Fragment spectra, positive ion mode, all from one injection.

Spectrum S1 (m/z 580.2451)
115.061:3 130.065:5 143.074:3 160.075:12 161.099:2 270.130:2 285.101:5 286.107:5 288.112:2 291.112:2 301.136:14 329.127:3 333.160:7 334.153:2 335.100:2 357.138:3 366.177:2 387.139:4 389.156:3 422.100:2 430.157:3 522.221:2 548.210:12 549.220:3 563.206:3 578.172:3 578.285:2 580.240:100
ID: By mass alone: 130.065 C9H8N+. No formula scored well. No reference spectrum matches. Observed at 1018 s.

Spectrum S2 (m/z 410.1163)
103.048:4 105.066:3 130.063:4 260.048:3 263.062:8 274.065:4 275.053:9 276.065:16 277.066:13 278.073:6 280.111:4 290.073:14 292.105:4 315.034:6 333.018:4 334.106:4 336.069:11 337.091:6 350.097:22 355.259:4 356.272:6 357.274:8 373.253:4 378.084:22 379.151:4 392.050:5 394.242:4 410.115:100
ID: Losses from the precursor: C5H8O4 to 278.073. No formula scored well. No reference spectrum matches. Observed at 1022 s.

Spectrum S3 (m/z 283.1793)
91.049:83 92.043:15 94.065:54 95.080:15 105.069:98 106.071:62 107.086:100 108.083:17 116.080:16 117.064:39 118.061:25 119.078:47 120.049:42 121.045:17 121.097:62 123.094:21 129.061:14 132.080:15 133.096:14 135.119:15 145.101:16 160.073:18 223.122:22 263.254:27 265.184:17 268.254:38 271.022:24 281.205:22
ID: By mass alone: 145.101 C11H13+, 133.096 C5H13N2O2+, 132.080 C9H10N+, 105.069 C8H9+, 94.065 C6H8N+. No formula scored well. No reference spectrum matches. Observed at 1022 s.

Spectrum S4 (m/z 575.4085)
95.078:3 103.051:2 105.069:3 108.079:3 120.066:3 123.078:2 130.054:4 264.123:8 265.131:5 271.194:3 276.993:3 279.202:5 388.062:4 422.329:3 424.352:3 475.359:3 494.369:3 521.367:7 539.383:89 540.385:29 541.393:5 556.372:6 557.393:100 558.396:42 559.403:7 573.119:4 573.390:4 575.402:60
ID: Losses from the precursor: H2O to 557.393, 2 H2O to 539.383. No formula scored well. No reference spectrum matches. Observed at 1025 s.

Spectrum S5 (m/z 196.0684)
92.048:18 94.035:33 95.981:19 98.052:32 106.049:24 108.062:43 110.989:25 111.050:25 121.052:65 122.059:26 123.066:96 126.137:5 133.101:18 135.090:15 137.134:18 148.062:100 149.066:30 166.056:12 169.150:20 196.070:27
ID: Losses from the precursor: CH2O to 166.056. By mass alone: 106.049 C3H8NO3+. No formula scored well. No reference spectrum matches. Observed at 1027 s.

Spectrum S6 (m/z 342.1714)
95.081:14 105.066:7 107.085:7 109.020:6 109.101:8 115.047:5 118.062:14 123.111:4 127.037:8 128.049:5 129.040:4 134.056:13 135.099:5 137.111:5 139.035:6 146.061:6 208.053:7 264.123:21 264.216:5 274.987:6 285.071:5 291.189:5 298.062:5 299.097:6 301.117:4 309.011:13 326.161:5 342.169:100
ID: Best ion formula, uncertain: C20H24NO4+. Observed at 1027 s.

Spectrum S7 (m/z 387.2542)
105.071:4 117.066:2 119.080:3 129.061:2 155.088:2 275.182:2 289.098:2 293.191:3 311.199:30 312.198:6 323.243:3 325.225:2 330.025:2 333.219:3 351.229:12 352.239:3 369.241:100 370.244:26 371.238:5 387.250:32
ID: Losses from the precursor: H2O to 369.241, 2 H2O to 351.229. No formula scored well. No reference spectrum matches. Observed at 1029 s.

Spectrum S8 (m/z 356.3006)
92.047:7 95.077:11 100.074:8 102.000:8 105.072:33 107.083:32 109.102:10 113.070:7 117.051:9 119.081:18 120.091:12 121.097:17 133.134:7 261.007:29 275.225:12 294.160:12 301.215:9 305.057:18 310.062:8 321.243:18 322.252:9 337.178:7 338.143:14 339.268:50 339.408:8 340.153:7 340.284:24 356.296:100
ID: By mass alone: 133.134 C6H17N2O+, 119.081 C4H11N2O2+, 113.070 C5H9N2O+, 109.102 C8H13+. No formula scored well. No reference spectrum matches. Observed at 1029 s.

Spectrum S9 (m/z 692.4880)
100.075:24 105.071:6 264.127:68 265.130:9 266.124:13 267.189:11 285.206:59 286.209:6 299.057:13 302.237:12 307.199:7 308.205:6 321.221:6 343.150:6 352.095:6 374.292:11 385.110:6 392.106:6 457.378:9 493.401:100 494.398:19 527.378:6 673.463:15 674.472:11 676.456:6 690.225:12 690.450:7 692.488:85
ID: Losses from the precursor: H2O to 674.472. Tentative formulas, best first: C36H71NO9P+ (score 0.40, explains 89%). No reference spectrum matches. Observed at 1031 s.

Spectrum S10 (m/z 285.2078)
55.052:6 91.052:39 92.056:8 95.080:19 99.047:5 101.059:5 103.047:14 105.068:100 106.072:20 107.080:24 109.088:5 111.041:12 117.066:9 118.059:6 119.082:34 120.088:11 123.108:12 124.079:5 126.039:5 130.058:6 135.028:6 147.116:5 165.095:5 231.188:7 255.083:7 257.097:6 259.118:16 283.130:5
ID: Best ion formula, uncertain: C16H29O4+. Much of the strong signal is not assigned to this ion. Observed at 1033 s.

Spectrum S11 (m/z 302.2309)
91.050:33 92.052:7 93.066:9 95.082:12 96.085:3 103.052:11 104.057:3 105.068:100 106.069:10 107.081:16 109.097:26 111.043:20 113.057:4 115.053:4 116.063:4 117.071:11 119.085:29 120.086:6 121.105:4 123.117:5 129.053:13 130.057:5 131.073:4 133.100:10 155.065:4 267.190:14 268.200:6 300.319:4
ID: Losses from the precursor: H2O + NH3 to 267.190. By mass alone: 123.117 C9H15+. No formula scored well. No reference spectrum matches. Observed at 1034 s.

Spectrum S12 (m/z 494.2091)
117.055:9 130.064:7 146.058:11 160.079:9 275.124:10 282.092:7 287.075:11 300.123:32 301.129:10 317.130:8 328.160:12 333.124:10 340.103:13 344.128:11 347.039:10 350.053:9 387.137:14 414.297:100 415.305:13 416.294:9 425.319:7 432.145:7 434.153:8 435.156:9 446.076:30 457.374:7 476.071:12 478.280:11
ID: By mass alone: 130.064 C9H8N+, 117.055 C5H9O3+. No formula scored well. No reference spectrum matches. Observed at 1037 s.

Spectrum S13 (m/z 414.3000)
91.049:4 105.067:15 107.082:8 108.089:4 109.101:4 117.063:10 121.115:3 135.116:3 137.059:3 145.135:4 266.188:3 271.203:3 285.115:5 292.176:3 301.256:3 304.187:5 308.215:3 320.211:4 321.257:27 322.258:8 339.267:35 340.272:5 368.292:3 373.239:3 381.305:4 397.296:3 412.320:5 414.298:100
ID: Best ion formula, uncertain: C26H40NO3+. May be an in-source fragment. Observed at 1038 s.

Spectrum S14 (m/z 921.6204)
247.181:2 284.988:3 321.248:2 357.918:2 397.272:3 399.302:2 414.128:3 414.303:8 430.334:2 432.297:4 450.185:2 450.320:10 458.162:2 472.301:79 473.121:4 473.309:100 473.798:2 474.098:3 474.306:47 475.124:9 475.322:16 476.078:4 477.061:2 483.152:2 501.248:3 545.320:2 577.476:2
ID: Best ion formula, uncertain: C52H86N2NaO10+. (p = 0.89). Observed at 1039 s.

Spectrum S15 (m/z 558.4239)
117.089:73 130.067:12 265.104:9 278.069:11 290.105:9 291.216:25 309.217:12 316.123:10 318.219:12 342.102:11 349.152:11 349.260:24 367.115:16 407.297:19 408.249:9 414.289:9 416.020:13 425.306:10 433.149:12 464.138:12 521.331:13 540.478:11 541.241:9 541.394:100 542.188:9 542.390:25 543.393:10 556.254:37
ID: Losses from the precursor: NH3 to 541.394. No formula scored well. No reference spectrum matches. Observed at 1040 s.

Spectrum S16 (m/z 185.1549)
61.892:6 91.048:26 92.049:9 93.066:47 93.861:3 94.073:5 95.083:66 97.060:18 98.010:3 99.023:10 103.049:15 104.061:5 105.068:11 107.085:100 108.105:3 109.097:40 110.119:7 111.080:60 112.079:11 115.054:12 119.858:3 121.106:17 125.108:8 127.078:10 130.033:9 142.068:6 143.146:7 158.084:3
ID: C11H21O2+; most likely C11H20O2 as [M+H]+. No structure assigned. Much of the strong signal is not assigned to this ion. Observed at 1047 s.

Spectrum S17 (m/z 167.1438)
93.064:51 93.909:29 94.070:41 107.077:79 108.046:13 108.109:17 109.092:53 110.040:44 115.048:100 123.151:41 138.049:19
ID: Best ion formula, uncertain: C11H19O+. Much of the strong signal is not assigned to this ion. Observed at 1048 s.

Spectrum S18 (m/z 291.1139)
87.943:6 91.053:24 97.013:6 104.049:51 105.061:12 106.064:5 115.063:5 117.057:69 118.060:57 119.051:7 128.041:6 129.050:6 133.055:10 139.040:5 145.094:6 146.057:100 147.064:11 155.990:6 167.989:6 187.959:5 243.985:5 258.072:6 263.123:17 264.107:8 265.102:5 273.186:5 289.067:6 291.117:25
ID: Best ion formula, uncertain: C18H15N2O2+. Observed at 1048 s.

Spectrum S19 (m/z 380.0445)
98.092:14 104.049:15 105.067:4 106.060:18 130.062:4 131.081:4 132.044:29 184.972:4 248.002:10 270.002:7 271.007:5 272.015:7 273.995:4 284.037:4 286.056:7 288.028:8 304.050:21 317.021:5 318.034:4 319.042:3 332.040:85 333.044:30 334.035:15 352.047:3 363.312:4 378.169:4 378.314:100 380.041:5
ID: Losses from the precursor: CH2O2 to 334.035, CH4S to 332.040, C5H8O4 to 248.002. By mass alone: 104.049 C7H6N+. No formula scored well. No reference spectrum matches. Observed at 1050 s.

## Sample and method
Organism: Paracoccus homiensis
MS platform: micrOTOF-Q II
Sample metadata: extract: ethyl acetate; medium: A1 liquid medium; material: bacterial culture extract; method: C18 reverse phase, ESI positive, micrOTOF-Q II; insecticidal activity class: C
Project: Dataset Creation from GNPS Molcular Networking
Tags: Marine, Bacteria
Accession: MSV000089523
